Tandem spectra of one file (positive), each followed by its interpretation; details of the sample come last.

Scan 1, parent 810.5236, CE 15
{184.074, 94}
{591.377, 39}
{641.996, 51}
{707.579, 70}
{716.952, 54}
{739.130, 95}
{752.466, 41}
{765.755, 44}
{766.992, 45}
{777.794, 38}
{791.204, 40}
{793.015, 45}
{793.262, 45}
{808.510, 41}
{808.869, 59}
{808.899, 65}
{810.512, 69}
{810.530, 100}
Ion formula probably C44H77NO10P+. Another ion of the same compound would help confirm this. The spectrum may be mixed. Eluted at 627 s.

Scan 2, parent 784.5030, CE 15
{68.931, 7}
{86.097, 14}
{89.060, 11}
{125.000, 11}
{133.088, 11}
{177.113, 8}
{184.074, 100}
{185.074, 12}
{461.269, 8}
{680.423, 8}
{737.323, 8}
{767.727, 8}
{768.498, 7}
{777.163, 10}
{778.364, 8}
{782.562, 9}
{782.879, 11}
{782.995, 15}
Formula: undetermined. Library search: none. The spectrum may be mixed. Eluted at 602 s.

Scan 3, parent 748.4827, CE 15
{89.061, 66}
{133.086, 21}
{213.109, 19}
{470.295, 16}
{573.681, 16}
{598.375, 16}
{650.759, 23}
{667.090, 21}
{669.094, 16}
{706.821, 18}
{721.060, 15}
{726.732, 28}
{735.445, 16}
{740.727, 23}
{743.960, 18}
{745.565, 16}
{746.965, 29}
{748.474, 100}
Ion formula probably C38H70NO13+. The spectrum may be mixed. Eluted at 607 s.

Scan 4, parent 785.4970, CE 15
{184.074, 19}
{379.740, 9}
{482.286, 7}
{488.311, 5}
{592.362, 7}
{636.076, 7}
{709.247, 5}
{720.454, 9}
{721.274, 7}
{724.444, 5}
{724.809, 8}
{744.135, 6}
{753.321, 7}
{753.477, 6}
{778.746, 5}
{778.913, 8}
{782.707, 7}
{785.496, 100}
Formula: undetermined. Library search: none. The spectrum may be mixed. Eluted at 651 s.

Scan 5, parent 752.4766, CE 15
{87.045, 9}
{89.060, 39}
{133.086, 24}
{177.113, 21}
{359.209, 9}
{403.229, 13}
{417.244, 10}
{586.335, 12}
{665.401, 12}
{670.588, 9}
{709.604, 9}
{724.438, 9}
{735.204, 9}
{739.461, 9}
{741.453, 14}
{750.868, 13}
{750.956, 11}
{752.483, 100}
Formula: undetermined. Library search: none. The spectrum may be mixed. Eluted at 586 s.

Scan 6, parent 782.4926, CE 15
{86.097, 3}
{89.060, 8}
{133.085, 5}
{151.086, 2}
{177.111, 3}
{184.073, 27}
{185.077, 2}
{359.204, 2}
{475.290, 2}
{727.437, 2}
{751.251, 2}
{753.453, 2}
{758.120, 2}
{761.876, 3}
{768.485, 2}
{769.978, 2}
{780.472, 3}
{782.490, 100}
Formula: undetermined. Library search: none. The spectrum may be mixed. Eluted at 587 s.

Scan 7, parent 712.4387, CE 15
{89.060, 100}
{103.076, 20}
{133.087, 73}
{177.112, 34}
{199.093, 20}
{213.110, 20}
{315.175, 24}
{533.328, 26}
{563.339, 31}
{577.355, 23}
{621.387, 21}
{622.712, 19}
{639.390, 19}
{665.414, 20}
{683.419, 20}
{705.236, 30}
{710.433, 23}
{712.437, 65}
Formula: undetermined. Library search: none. The spectrum may be mixed. Eluted at 807 s.

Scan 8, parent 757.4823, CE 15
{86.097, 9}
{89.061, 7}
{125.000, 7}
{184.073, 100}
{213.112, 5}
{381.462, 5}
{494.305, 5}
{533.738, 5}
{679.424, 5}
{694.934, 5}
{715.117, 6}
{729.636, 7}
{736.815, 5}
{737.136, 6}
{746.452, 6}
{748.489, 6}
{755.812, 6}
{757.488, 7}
Formula: undetermined. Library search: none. The spectrum may be mixed. Eluted at 661 s.

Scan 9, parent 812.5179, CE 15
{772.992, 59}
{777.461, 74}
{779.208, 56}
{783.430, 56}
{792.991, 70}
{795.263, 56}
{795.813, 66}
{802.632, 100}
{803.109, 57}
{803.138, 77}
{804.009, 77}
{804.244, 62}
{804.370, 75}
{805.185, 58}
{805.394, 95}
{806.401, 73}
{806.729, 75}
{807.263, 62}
Ion formula probably C45H76NNaO8P+. Another ion of the same compound would help confirm this. The spectrum may be mixed. Eluted at 797 s.

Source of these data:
Instrument: Waters SYNAPT G2-S
